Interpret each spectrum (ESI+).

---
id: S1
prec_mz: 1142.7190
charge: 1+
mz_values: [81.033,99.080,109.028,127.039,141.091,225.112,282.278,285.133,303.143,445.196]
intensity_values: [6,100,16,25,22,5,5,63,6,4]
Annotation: By mass alone: 141.091 C8H13O2+, 127.039 C6H7O3+, 109.028 C6H5O2+, 99.080 C6H11O+, 81.033 C5H5O+. No confident formula. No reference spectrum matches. tR 484 s.

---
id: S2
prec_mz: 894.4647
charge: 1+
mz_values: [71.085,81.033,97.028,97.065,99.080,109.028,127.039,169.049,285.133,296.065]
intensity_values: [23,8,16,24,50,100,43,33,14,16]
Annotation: Ion formula probably C42H72NO19+. tR 485 s.
Fragment ions: 285.133: C14H21O6+ | 169.049: C8H9O4+ | 127.039: C6H7O3+ | 109.028: C6H5O2+ | 99.080: C6H11O+ | 97.065: C6H9O+ | 97.028: C5H5O2+ | 81.033: C5H5O+ | 71.085: C5H11+

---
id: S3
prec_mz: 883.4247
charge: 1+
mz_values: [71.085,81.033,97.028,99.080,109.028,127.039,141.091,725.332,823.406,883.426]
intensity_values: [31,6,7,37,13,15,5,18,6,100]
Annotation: Ion formula probably C42H68NaO18+. This scan alone may not settle the call. tR 489 s.
Fragment ions: 883.426: C42H68NaO18+ (precursor) | 823.406: C40H64NaO16+ (C2H4O2 lost) | 725.332: C34H54NaO15+ | 141.091: C8H13O2+ | 127.039: C6H7O3+ | 109.028: C6H5O2+ | 99.080: C6H11O+ | 97.028: C5H5O2+ | 81.033: C5H5O+ | 71.085: C5H11+

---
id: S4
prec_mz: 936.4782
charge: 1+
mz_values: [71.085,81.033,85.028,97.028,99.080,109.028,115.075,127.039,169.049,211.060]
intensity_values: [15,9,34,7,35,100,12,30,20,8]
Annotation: Ion formula probably C44H74NO20+. tR 482 s.
Fragment ions: 211.060: C10H11O5+ | 169.049: C8H9O4+ | 127.039: C6H7O3+ | 115.075: C6H11O2+ | 109.028: C6H5O2+ | 99.080: C6H11O+ | 97.028: C5H5O2+ | 85.028: C4H5O2+ | 81.033: C5H5O+ | 71.085: C5H11+

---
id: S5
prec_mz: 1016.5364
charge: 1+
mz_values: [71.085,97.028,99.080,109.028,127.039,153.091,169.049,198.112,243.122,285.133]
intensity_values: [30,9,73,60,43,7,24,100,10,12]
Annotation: By mass alone: 169.049 C8H9O4+, 127.039 C6H7O3+, 109.028 C6H5O2+, 99.080 C6H11O+, 97.028 C5H5O2+, 71.085 C5H11+. No confident formula. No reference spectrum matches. tR 487 s.

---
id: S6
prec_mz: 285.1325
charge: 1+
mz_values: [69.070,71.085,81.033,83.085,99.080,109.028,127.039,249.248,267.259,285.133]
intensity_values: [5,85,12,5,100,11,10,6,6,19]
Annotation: Ion formula probably C14H21O6+. tR 482 s.
Fragment ions: 285.133: C14H21O6+ (precursor) | 127.039: C6H7O3+ | 109.028: C6H5O2+ | 99.080: C6H11O+ | 83.085: C6H11+ | 81.033: C5H5O+ | 71.085: C5H11+ | 69.070: C5H9+
Candidates for C14H20O6 [M+H]+, with the chance of each: CC(=O)OC1COC2C1OC1OC3(CCCCC3)OC12: 13% | none of these: 87%

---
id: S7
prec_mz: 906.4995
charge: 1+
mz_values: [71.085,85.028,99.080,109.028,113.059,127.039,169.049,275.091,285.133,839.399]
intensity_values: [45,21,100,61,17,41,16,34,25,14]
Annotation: By mass alone: 169.049 C8H9O4+, 127.039 C6H7O3+, 113.059 C6H9O2+, 109.028 C6H5O2+, 99.080 C6H11O+, 85.028 C4H5O2+, 71.085 C5H11+. No confident formula. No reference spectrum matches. tR 483 s.

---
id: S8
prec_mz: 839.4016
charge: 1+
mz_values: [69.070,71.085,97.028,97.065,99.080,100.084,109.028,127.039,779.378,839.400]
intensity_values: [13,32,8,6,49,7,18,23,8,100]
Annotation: C40H64NaO17+; most likely C40H64O17 as [M+Na]+. No structure assigned. This ion alone may not settle the call. tR 479 s.
Fragment ions: 839.400: C40H64NaO17+ (precursor) | 779.378: C38H60NaO15+ (C2H4O2 lost) | 127.039: C6H7O3+ | 109.028: C6H5O2+ | 99.080: C6H11O+ | 97.065: C6H9O+ | 97.028: C5H5O2+ | 71.085: C5H11+ | 69.070: C5H9+

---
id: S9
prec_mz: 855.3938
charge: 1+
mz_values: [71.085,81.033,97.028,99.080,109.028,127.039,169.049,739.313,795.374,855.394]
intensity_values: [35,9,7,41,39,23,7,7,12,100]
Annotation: Losses from the precursor: C2H4O2 to 795.374. By mass alone: 127.039 C6H7O3+, 109.028 C6H5O2+, 99.080 C6H11O+, 97.028 C5H5O2+, 81.033 C5H5O+, 71.085 C5H11+. No confident formula. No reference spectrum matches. tR 489 s.

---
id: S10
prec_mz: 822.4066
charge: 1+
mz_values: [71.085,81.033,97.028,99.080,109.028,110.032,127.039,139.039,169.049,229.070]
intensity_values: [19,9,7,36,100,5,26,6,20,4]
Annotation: C38H64NO18+; most likely C38H60O18 as [M+NH4]+. No structure assigned. tR 486 s.
Fragment ions: 169.049: C8H9O4+ | 139.039: C7H7O3+ | 127.039: C6H7O3+ | 109.028: C6H5O2+ | 99.080: C6H11O+ | 97.028: C5H5O2+ | 81.033: C5H5O+ | 71.085: C5H11+

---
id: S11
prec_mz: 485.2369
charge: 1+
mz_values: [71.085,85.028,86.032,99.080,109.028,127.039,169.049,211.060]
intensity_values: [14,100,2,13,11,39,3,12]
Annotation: Ion formula probably C24H37O10+. tR 479 s.
Fragment ions: 211.060: C10H11O5+ | 127.039: C6H7O3+ | 109.028: C6H5O2+ | 99.080: C6H11O+ | 85.028: C4H5O2+ | 71.085: C5H11+

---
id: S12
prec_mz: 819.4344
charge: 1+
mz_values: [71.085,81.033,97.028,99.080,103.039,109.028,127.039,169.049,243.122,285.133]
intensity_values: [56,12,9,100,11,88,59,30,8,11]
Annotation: By mass alone: 169.049 C8H9O4+, 127.039 C6H7O3+, 109.028 C6H5O2+, 103.039 C4H7O3+, 99.080 C6H11O+, 97.028 C5H5O2+, 81.033 C5H5O+, 71.085 C5H11+. No confident formula. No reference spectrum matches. tR 487 s.

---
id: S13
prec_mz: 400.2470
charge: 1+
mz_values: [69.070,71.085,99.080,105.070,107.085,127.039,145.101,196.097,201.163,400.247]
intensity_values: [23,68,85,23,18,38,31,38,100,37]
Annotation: C24H34NO4+; most likely C24H33NO4 as [M+H]+. No structure assigned. tR 483 s.
Fragment ions: 400.247: C24H34NO4+ (precursor) | 201.163: C15H21+ | 196.097: C10H14NO3+ | 145.101: C11H13+ | 127.039: C6H7O3+ | 107.085: C8H11+ | 105.070: C8H9+ | 99.080: C6H11O+ | 71.085: C5H11+ | 69.070: C5H9+
Candidates for C24H33NO4 [M+H]+, with the chance of each: CC=CC=CC1C=CC2CC(C)CCC2C1(C)C(=O)C1C(=O)NC(C(C)O)C1=O: 29% | CC=CC=CC1C=CC2CC(C)CCC2C1(C)C(O)=C1C(=O)C(CO)N(C)C1=O: 20% | none of these: 51%

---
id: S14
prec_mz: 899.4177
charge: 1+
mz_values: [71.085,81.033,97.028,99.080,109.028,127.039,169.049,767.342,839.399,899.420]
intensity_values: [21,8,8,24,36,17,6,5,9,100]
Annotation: Ion formula probably C42H68NaO19+. tR 485 s.
Fragment ions: 899.420: C42H68NaO19+ (precursor) | 839.399: C40H64NaO17+ (C2H4O2 lost) | 767.342: C36H56NaO16+ | 169.049: C8H9O4+ | 127.039: C6H7O3+ | 109.028: C6H5O2+ | 99.080: C6H11O+ | 97.028: C5H5O2+ | 81.033: C5H5O+ | 71.085: C5H11+

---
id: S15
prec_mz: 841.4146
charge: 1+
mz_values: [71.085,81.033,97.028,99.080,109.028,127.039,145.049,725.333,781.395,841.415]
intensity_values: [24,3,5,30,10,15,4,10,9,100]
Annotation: Ion formula probably C40H66NaO17+. tR 489 s.
Fragment ions: 841.415: C40H66NaO17+ (precursor) | 781.395: C38H62NaO15+ (C2H4O2 lost) | 725.333: C34H54NaO15+ | 145.049: C6H9O4+ | 127.039: C6H7O3+ | 109.028: C6H5O2+ | 99.080: C6H11O+ | 97.028: C5H5O2+ | 81.033: C5H5O+ | 71.085: C5H11+

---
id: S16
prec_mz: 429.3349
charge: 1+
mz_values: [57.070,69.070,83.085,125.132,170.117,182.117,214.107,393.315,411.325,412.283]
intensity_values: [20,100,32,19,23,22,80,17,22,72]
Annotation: C28H45O3+; most likely C28H44O3 as [M+H]+. No structure assigned. tR 485 s.
Fragment ions: 411.325: C28H43O2+ (H2O lost) | 393.315: C28H41O+ (2 H2O lost) | 125.132: C9H17+ | 83.085: C6H11+ | 69.070: C5H9+ | 57.070: C4H9+
Candidates for C28H44O3 [M+H]+, with the chance of each: Ergosterol peroxide, CC(C)C(C)C=CC(C)C1CCC2C1(C)CCC1C23C=CC2(CC(O)CCC12C)OO3: 16% | 3beta,5alpha-dihydroxyergosta-7,22-dien-6-one, CC(C)C(C)C=CC(C)C1CCC2C3=CC(=O)C4(O)CC(O)CCC4(C)C3CCC21C: 6% | none of these: 78%

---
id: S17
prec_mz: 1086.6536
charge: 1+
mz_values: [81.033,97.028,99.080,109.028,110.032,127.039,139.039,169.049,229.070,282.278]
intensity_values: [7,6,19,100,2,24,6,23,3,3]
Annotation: By mass alone: 169.049 C8H9O4+, 139.039 C7H7O3+, 127.039 C6H7O3+, 109.028 C6H5O2+, 99.080 C6H11O+, 97.028 C5H5O2+, 81.033 C5H5O+. No confident formula. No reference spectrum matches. tR 478 s.

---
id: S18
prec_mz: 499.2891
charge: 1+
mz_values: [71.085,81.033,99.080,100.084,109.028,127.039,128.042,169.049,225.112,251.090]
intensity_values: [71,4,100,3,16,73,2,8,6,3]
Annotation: Ion formula probably C26H43O9+. Class: Saccharolipids. tR 484 s.
Fragment ions: 225.112: C12H17O4+ | 169.049: C8H9O4+ | 127.039: C6H7O3+ | 109.028: C6H5O2+ | 99.080: C6H11O+ | 81.033: C5H5O+ | 71.085: C5H11+
Candidates for C26H44O10 [M+H-H2O]+, with the chance of each: CCC(C)CC(=O)OC1C(O)OC(COC(C)=O)C(OC(=O)CC(C)CC)C1OC(=O)CC(C)CC: 20% | CCCCCC(=O)OC1C(O)OC(COC(C)=O)C(OC(=O)CCCCC)C1OC(=O)CCCCC: 10% | none of these: 70%

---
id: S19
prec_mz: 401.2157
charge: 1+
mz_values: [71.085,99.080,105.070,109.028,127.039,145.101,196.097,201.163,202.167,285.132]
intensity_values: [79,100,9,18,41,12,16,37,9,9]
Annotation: C20H33O8+; most likely C20H32O8 as [M+H]+. No structure assigned. tR 483 s.
Fragment ions: 285.132: C14H21O6+ | 201.163: C15H21+ | 145.101: C11H13+ | 127.039: C6H7O3+ | 109.028: C6H5O2+ | 105.070: C8H9+ | 99.080: C6H11O+ | 71.085: C5H11+

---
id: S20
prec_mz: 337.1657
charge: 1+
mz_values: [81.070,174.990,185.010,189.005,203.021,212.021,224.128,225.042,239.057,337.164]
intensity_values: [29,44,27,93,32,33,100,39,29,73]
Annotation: Reads as metal adduct ion. tR 484 s.

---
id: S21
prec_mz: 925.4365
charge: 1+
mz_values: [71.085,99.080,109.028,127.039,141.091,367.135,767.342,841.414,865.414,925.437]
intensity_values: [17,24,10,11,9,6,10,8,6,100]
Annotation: Ion formula probably C44H70NaO19+. tR 490 s.
Fragment ions: 925.437: C44H70NaO19+ (precursor) | 865.414: C42H66NaO17+ (C2H4O2 lost) | 841.414: C40H66NaO17+ (C4H4O2 lost) | 767.342: C36H56NaO16+ | 367.135: C16H24NaO8+ | 141.091: C8H13O2+ | 127.039: C6H7O3+ | 109.028: C6H5O2+ | 99.080: C6H11O+ | 71.085: C5H11+

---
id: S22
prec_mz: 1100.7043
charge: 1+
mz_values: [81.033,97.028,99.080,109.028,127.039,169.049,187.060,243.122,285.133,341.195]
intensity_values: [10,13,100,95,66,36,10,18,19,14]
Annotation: By mass alone: 127.039 C6H7O3+, 109.028 C6H5O2+, 99.080 C6H11O+, 97.028 C5H5O2+, 81.033 C5H5O+. No confident formula. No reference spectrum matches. tR 487 s.

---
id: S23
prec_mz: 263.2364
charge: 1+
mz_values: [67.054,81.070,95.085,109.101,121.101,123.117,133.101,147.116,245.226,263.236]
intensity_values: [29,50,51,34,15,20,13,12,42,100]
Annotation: Ion formula C18H31O+; adduct and structure open. Class: Fatty Acyls. tR 484 s.
Fragment ions: 263.236: C18H31O+ (precursor) | 245.226: C18H29+ (H2O lost) | 147.116: C11H15+ | 133.101: C10H13+ | 123.117: C9H15+ | 121.101: C9H13+ | 109.101: C8H13+ | 95.085: C7H11+ | 81.070: C6H9+ | 67.054: C5H7+

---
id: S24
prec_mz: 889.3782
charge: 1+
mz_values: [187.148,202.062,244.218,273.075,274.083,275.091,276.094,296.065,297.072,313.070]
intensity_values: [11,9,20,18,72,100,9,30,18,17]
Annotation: No confident formula. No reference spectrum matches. tR 480 s.

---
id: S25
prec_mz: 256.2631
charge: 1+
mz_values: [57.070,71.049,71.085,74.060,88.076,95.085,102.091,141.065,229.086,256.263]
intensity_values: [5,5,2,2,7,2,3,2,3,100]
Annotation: Likely Palmitamide, CCCCCCCCCCCCCCCC(N)=O or a close isomer (C16H33NO, [M+H]+). Class: Fatty Acyls. tR 478 s.
Fragment ions: 256.263: C16H34NO+ (precursor) | 102.091: C5H12NO+ | 95.085: C7H11+ | 88.076: C4H10NO+ | 74.060: C3H8NO+ | 71.085: C5H11+ | 71.049: C4H7O+ | 57.070: C4H9+
Candidates for C16H33NO [M+H]+, with the chance of each: Palmitamide, CCCCCCCCCCCCCCCC(N)=O: 44% | none of these: 56%

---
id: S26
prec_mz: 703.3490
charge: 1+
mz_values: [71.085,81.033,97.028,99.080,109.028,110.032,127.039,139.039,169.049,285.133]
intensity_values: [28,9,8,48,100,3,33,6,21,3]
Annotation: By mass alone: 169.049 C8H9O4+, 139.039 C7H7O3+, 127.039 C6H7O3+, 109.028 C6H5O2+, 99.080 C6H11O+, 97.028 C5H5O2+, 81.033 C5H5O+, 71.085 C5H11+. Ranked ion formulas (unconfirmed): C32H56NaO15+, score 0.15. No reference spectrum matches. tR 487 s.

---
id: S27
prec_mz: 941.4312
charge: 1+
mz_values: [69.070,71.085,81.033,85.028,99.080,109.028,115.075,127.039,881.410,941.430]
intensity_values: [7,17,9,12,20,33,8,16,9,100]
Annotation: Losses from the precursor: C2H4O2 to 881.410. By mass alone: 127.039 C6H7O3+, 115.075 C6H11O2+, 109.028 C6H5O2+, 99.080 C6H11O+, 85.028 C4H5O2+, 81.033 C5H5O+, 71.085 C5H11+, 69.070 C5H9+. No confident formula. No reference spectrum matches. tR 482 s.

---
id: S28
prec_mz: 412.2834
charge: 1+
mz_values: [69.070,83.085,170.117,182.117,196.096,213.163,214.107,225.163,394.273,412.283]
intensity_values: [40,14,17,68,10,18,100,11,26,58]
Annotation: Ion formula C26H38NO3+; adduct and structure open. Class: Prenol lipids. tR 483 s.
Fragment ions: 412.283: C26H38NO3+ (precursor) | 394.273: C26H36NO2+ (H2O lost) | 225.163: C17H21+ | 213.163: C16H21+ | 196.096: C10H14NO3+ | 182.117: C10H16NO2+ | 170.117: C9H16NO2+ | 83.085: C6H11+ | 69.070: C5H9+

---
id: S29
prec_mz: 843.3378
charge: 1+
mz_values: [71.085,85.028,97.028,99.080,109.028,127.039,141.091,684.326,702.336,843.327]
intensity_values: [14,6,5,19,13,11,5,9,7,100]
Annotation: Ion formula probably C38H60KO18+. This ion alone may not settle the call. tR 478 s.
Fragment ions: 702.336: C36H55KO11+• | 684.326: C36H53KO10+• | 141.091: C8H13O2+ | 127.039: C6H7O3+ | 109.028: C6H5O2+ | 99.080: C6H11O+ | 97.028: C5H5O2+ | 85.028: C4H5O2+ | 71.085: C5H11+

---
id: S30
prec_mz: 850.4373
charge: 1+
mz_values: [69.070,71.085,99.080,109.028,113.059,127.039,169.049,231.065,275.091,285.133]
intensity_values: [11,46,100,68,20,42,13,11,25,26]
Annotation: By mass alone: 169.049 C8H9O4+, 127.039 C6H7O3+, 113.059 C6H9O2+, 109.028 C6H5O2+, 99.080 C6H11O+, 71.085 C5H11+, 69.070 C5H9+. No confident formula. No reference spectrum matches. tR 482 s.

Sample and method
Organism or sample type: Alternaria
Instrument: Q Exactive
Preparation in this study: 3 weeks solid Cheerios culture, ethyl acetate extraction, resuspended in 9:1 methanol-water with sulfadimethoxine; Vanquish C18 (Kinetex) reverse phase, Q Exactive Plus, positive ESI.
Extract: ethyl acetate
Method: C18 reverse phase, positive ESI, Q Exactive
Time: 3 weeks
Material: fungal culture extract
Study: Chemical and Genetic Fungal Diversity
